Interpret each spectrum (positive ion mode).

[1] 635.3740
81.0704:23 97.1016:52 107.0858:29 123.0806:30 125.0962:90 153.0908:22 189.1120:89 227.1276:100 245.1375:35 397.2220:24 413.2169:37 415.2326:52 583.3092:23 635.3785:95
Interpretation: Fragments with one fitting formula: 107.0858 C8H11+, 97.1016 C7H13+, 81.0704 C6H9+. Candidate ion formulas, none certain: C30H55N2O12+ (score 0.38, explains 96%). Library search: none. RT 4.4 min.

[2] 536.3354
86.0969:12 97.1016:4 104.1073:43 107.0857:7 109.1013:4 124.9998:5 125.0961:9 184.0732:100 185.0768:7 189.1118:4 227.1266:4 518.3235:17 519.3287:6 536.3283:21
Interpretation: A weak lead: LPC 18:2;O, C26H50NO8P, [M+H]+. Confidence 0.81. RT 4.4 min.
Peak formulas, by exact mass: m/z 536.3283 C26H51NO8P+ (precursor); m/z 518.3235 C26H49NO7P+; m/z 189.1118 C9H17O4+; m/z 184.0732 C5H15NO4P+; m/z 124.9998 C2H6O4P+; m/z 107.0857 C8H11+; m/z 104.1073 C5H14NO+; m/z 97.1016 C7H13+; m/z 86.0969 C5H12N+

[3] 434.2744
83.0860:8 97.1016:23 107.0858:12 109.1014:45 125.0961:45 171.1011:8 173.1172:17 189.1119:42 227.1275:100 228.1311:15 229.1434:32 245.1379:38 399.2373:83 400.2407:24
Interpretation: C21H40NO8+; most likely C21H36O8 as [M+NH4]+. No structure assigned. Confidence 0.99. RT 4.4 min.
Peak formulas, by exact mass: m/z 399.2373 C21H35O7+; m/z 245.1379 C12H21O5+; m/z 229.1434 C12H21O4+; m/z 227.1275 C12H19O4+; m/z 189.1119 C9H17O4+; m/z 173.1172 C9H17O3+; m/z 171.1011 C9H15O3+; m/z 109.1014 C8H13+; m/z 107.0858 C8H11+; m/z 97.1016 C7H13+; m/z 83.0860 C6H11+

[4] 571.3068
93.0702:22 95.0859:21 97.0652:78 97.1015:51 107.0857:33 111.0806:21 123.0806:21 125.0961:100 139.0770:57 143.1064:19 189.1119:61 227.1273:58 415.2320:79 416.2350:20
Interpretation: Fragments with one fitting formula: 143.1064 C8H15O2+, 111.0806 C7H11O+, 107.0857 C8H11+, 97.1015 C7H13+, 97.0652 C6H9O+, 95.0859 C7H11+, 93.0702 C7H9+. Candidate ion formulas, none certain: C24H47N2O13+ (score 0.28, explains 93%). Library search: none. RT 4.4 min.

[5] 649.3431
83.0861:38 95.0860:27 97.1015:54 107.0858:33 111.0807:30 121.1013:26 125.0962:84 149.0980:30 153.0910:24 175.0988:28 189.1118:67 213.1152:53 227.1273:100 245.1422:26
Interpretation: Ion formula probably C31H53O14+. Another ion of the same compound would help confirm this. Confidence 0.52. RT 4.3 min.
Peak formulas, by exact mass: m/z 227.1273 C12H19O4+; m/z 189.1118 C9H17O4+; m/z 111.0807 C7H11O+; m/z 107.0858 C8H11+; m/z 97.1015 C7H13+; m/z 95.0860 C7H11+; m/z 83.0861 C6H11+

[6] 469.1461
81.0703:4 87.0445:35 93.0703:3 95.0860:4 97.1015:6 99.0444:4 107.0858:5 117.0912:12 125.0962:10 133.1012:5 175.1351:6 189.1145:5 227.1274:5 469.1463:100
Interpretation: Ion formula probably C23H26NaO9+. Confidence 0.67. RT 4.3 min.
Peak formulas, by exact mass: m/z 469.1463 C23H26NaO9+ (precursor); m/z 227.1274 C12H19O4+; m/z 117.0912 C6H13O2+; m/z 107.0858 C8H11+; m/z 99.0444 C5H7O2+; m/z 97.1015 C7H13+; m/z 95.0860 C7H11+; m/z 93.0703 C7H9+; m/z 87.0445 C4H7O2+; m/z 81.0703 C6H9+

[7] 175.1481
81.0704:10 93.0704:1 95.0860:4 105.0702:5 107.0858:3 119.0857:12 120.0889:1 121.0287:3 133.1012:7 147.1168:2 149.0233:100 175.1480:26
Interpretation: The ion is C13H19+. Another ion of the same compound would help confirm this. Much of the strong signal is not assigned to this ion. RT 4.4 min.

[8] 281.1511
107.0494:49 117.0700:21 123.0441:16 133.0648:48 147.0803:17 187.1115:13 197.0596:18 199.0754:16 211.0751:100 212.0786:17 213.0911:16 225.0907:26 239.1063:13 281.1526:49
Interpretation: Fragments with one fitting formula: 123.0441 C7H7O2+, 117.0700 C9H9+, 107.0494 C7H7O+. Formula: undetermined. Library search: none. RT 4.3 min.

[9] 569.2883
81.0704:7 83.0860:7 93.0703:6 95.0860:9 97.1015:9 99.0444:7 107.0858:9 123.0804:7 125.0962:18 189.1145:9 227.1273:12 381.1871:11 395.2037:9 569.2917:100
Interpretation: Fragments with one fitting formula: 107.0858 C8H11+, 99.0444 C5H7O2+, 97.1015 C7H13+, 95.0860 C7H11+, 93.0703 C7H9+, 83.0860 C6H11+, 81.0704 C6H9+. Formula: undetermined. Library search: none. RT 4.5 min.

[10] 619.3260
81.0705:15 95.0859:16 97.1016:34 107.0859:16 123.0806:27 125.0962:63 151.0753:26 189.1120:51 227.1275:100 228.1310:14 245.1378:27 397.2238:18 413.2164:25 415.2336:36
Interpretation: Candidate ion formulas, none certain: C37H47O8+ (score 0.66, explains 89%). The first would be C37H46O8 as [M+H]+. Under C37H47O8+: assigned ions: 415.2336 C21H35O8+, 413.2164 C21H33O8+, 245.1378 C12H21O5+, 227.1275 C12H19O4+, 189.1120 C9H17O4+, 151.0753 C9H11O2+, 107.0859 C8H11+, 97.1016 C7H13+, 95.0859 C7H11+, 81.0705 C6H9+. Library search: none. RT 4.4 min.

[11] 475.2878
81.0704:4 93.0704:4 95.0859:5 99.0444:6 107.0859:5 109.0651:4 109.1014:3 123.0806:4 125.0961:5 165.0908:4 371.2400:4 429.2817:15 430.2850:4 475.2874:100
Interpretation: Ion formula probably C22H44NaO9+. Another ion of the same compound would help confirm this. Confidence 0.68. RT 4.3 min.
Peak formulas, by exact mass: m/z 475.2874 C22H44NaO9+ (precursor); m/z 429.2817 C21H42NaO7+; m/z 371.2400 C18H36NaO6+; m/z 165.0908 C10H13O2+; m/z 109.1014 C8H13+; m/z 109.0651 C7H9O+; m/z 107.0859 C8H11+; m/z 99.0444 C5H7O2+; m/z 95.0859 C7H11+; m/z 93.0704 C7H9+; m/z 81.0704 C6H9+

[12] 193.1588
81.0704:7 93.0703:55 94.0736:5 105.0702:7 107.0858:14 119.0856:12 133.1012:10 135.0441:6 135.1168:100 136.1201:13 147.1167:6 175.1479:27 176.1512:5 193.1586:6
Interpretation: C13H21O+; most likely C13H20O as [M+H]+. No structure assigned. Confidence 0.80. RT 4.4 min.
Peak formulas, by exact mass: m/z 193.1586 C13H21O+ (precursor); m/z 175.1479 C13H19+; m/z 147.1167 C11H15+; m/z 135.1168 C10H15+; m/z 119.0856 C9H11+; m/z 107.0858 C8H11+; m/z 105.0702 C8H9+; m/z 93.0703 C7H9+; m/z 81.0704 C6H9+
Possible structures for C13H20O [M+H]+ (probability): Ionone, CC(=O)C=CC1C(C)=CCCC1(C)C: 0.10; 1-(3-methyl-6-prop-1-en-2-ylcyclohex-2-en-1-yl)propan-2-one, C=C(C)C1CCC(C)=CC1CC(C)=O: 0.05; pseudoionone, CC(=O)C=CC=C(C)CCC=C(C)C: 0.04; other: 0.81

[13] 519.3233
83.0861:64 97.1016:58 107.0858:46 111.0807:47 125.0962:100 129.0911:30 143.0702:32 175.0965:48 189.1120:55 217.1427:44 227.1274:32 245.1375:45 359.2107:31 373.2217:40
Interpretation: Fragments with one fitting formula: 143.0702 C7H11O3+, 129.0911 C7H13O2+, 111.0807 C7H11O+, 107.0858 C8H11+, 97.1016 C7H13+, 83.0861 C6H11+. Formula: undetermined. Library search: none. RT 4.3 min.

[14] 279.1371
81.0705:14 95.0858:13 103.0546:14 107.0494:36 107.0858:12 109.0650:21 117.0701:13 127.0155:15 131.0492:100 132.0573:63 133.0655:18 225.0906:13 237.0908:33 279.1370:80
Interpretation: Ion formula probably C19H19O2+. Confidence 0.68. RT 4.4 min.
Peak formulas, by exact mass: m/z 279.1370 C19H19O2+ (precursor); m/z 237.0908 C16H13O2+; m/z 225.0906 C15H13O2+; m/z 133.0655 C9H9O+; m/z 132.0573 C9H8O+•; m/z 131.0492 C9H7O+; m/z 117.0701 C9H9+; m/z 109.0650 C7H9O+; m/z 107.0858 C8H11+; m/z 107.0494 C7H7O+; m/z 103.0546 C8H7+; m/z 95.0858 C7H11+; m/z 81.0705 C6H9+

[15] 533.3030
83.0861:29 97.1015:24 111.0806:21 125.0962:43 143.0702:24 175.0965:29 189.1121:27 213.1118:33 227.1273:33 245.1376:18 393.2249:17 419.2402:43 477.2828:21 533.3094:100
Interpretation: Fragments with one fitting formula: 143.0702 C7H11O3+, 111.0806 C7H11O+, 97.1015 C7H13+, 83.0861 C6H11+. Formula: undetermined. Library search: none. RT 4.3 min.

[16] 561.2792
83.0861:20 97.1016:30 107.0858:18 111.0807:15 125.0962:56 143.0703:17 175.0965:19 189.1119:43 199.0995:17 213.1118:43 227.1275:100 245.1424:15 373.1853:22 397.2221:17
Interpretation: Fragments with one fitting formula: 143.0703 C7H11O3+, 111.0807 C7H11O+, 107.0858 C8H11+, 97.1016 C7H13+, 83.0861 C6H11+. Candidate ion formulas, none certain: C29H41N2O9+ (score 0.26, explains 92%). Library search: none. RT 4.4 min.

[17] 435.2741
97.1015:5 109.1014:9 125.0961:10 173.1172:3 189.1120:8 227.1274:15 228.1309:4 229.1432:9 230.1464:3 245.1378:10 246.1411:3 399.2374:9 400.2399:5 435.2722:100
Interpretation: Ion formula probably C25H39O6+. The call may need more than this one scan. Confidence 0.55. RT 4.3 min.
Peak formulas, by exact mass: m/z 435.2722 C25H39O6+ (precursor); m/z 245.1378 C12H21O5+; m/z 229.1432 C12H21O4+; m/z 227.1274 C12H19O4+; m/z 189.1120 C9H17O4+; m/z 173.1172 C9H17O3+; m/z 109.1014 C8H13+; m/z 97.1015 C7H13+

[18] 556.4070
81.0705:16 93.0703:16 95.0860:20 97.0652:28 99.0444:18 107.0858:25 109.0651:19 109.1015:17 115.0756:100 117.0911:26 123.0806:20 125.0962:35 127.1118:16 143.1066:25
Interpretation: C27H58NO10+; most likely C27H54O10 as [M+NH4]+. No structure assigned. A better scan would help confirm this. Confidence 0.74. RT 4.4 min.
Peak formulas, by exact mass: m/z 143.1066 C8H15O2+; m/z 127.1118 C8H15O+; m/z 117.0911 C6H13O2+; m/z 115.0756 C6H11O2+; m/z 109.1015 C8H13+; m/z 109.0651 C7H9O+; m/z 107.0858 C8H11+; m/z 99.0444 C5H7O2+; m/z 97.0652 C6H9O+; m/z 95.0860 C7H11+; m/z 93.0703 C7H9+; m/z 81.0705 C6H9+

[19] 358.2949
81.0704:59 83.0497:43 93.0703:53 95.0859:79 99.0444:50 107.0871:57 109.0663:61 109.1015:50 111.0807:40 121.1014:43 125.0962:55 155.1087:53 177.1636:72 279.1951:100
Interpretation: C20H40NO4+; most likely C20H36O4 as [M+NH4]+. No structure assigned. A better scan would help confirm this. Confidence 0.72. RT 4.4 min.
Peak formulas, by exact mass: m/z 177.1636 C13H21+; m/z 111.0807 C7H11O+; m/z 109.1015 C8H13+; m/z 99.0444 C5H7O2+; m/z 95.0859 C7H11+; m/z 93.0703 C7H9+; m/z 83.0497 C5H7O+; m/z 81.0704 C6H9+

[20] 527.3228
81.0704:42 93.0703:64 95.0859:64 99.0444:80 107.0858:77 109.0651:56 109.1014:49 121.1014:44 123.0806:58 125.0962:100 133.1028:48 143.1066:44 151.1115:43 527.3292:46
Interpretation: Fragments with one fitting formula: 151.1115 C10H15O+, 143.1066 C8H15O2+, 109.1014 C8H13+, 109.0651 C7H9O+, 107.0858 C8H11+, 99.0444 C5H7O2+, 95.0859 C7H11+, 93.0703 C7H9+, 81.0704 C6H9+. Candidate ion formulas, none certain: C28H47O9+ (score 0.12, explains 95%). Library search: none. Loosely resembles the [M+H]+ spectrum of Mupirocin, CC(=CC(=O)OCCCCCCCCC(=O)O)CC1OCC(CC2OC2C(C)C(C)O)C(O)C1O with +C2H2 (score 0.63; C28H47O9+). RT 4.4 min.

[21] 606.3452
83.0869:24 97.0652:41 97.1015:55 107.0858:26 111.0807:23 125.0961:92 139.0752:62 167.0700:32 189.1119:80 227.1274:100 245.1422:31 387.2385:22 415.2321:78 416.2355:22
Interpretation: Ion formula probably C29H52NO12+. RT 4.4 min.
Peak formulas, by exact mass: m/z 415.2321 C21H35O8+; m/z 387.2385 C20H35O7+; m/z 227.1274 C12H19O4+; m/z 189.1119 C9H17O4+; m/z 167.0700 C9H11O3+; m/z 139.0752 C8H11O2+; m/z 111.0807 C7H11O+; m/z 107.0858 C8H11+; m/z 97.1015 C7H13+; m/z 97.0652 C6H9O+

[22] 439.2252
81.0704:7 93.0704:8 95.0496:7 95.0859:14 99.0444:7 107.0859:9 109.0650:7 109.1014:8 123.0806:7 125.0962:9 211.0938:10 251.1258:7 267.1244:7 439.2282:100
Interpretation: Fragments with one fitting formula: 109.1014 C8H13+, 109.0650 C7H9O+, 107.0859 C8H11+, 99.0444 C5H7O2+, 95.0859 C7H11+, 95.0496 C6H7O+, 93.0704 C7H9+, 81.0704 C6H9+. Formula: undetermined. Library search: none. RT 4.3 min.

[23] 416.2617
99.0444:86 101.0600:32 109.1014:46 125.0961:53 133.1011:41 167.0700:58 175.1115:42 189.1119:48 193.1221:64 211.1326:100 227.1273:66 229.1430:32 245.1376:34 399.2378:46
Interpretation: C21H38NO7+; most likely C21H34O7 as [M+NH4]+. No structure assigned. Confidence 0.86. RT 4.3 min.
Peak formulas, by exact mass: m/z 399.2378 C21H35O7+; m/z 245.1376 C12H21O5+; m/z 229.1430 C12H21O4+; m/z 227.1273 C12H19O4+; m/z 211.1326 C12H19O3+; m/z 193.1221 C12H17O2+; m/z 189.1119 C9H17O4+; m/z 175.1115 C12H15O+; m/z 167.0700 C9H11O3+; m/z 109.1014 C8H13+; m/z 101.0600 C5H9O2+; m/z 99.0444 C5H7O2+

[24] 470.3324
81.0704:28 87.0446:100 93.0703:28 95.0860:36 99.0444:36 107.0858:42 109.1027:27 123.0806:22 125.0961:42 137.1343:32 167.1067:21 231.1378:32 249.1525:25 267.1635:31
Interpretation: Ion formula probably C22H48NO9+. Another ion of the same compound would help confirm this. Confidence 0.50. RT 4.3 min.
Peak formulas, by exact mass: m/z 231.1378 C15H19O2+; m/z 167.1067 C10H15O2+; m/z 107.0858 C8H11+; m/z 99.0444 C5H7O2+; m/z 95.0860 C7H11+; m/z 93.0703 C7H9+; m/z 87.0446 C4H7O2+; m/z 81.0704 C6H9+

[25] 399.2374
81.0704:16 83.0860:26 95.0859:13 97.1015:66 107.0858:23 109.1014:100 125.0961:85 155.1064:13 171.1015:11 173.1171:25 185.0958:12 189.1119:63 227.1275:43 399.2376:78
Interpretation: C21H35O7+; most likely C21H34O7 as [M+H]+. No structure assigned. Confidence 0.73. RT 4.3 min.
Peak formulas, by exact mass: m/z 399.2376 C21H35O7+ (precursor); m/z 227.1275 C12H19O4+; m/z 189.1119 C9H17O4+; m/z 185.0958 C13H13O+; m/z 173.1171 C9H17O3+; m/z 171.1015 C9H15O3+; m/z 155.1064 C9H15O2+; m/z 109.1014 C8H13+; m/z 107.0858 C8H11+; m/z 97.1015 C7H13+; m/z 95.0859 C7H11+; m/z 83.0860 C6H11+; m/z 81.0704 C6H9+

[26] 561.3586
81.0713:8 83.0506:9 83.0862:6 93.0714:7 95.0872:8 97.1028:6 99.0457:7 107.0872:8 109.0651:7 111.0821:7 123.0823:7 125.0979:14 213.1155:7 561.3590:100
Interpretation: Ion formula probably C27H54NaO10+. Another ion of the same compound would help confirm this. RT 4.4 min.

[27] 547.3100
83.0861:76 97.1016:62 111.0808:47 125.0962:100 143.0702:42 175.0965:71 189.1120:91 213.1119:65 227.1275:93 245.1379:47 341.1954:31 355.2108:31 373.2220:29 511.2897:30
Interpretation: Ion formula probably C27H47O11+. RT 4.5 min.
Peak formulas, by exact mass: m/z 511.2897 C27H43O9+; m/z 373.2220 C19H33O7+; m/z 355.2108 C19H31O6+; m/z 341.1954 C18H29O6+; m/z 245.1379 C12H21O5+; m/z 227.1275 C12H19O4+; m/z 213.1119 C11H17O4+; m/z 189.1120 C9H17O4+; m/z 175.0965 C8H15O4+; m/z 143.0702 C7H11O3+; m/z 111.0808 C7H11O+; m/z 97.1016 C7H13+; m/z 83.0861 C6H11+

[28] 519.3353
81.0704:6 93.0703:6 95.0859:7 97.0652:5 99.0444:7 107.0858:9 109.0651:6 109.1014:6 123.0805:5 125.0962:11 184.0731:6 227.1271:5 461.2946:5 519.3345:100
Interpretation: Fragments with one fitting formula: 109.1014 C8H13+, 109.0651 C7H9O+, 107.0858 C8H11+, 99.0444 C5H7O2+, 97.0652 C6H9O+, 95.0859 C7H11+, 93.0703 C7H9+, 81.0704 C6H9+. Formula: undetermined. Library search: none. RT 4.4 min.

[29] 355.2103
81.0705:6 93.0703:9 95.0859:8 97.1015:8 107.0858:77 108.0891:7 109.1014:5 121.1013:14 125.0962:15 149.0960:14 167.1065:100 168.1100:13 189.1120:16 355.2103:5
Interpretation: C19H31O6+; most likely C19H30O6 as [M+H]+. No structure assigned. Confidence 0.87. RT 4.4 min.
Peak formulas, by exact mass: m/z 355.2103 C19H31O6+ (precursor); m/z 189.1120 C9H17O4+; m/z 167.1065 C10H15O2+; m/z 109.1014 C8H13+; m/z 107.0858 C8H11+; m/z 97.1015 C7H13+; m/z 95.0859 C7H11+; m/z 93.0703 C7H9+; m/z 81.0705 C6H9+

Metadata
Listed for the study as a whole: Homo sapiens, environmental samples
Mass spectrometer: Orbitrap (Q-Exactive)
Study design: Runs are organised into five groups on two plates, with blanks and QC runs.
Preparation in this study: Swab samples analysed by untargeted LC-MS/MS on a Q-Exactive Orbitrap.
Material: swab
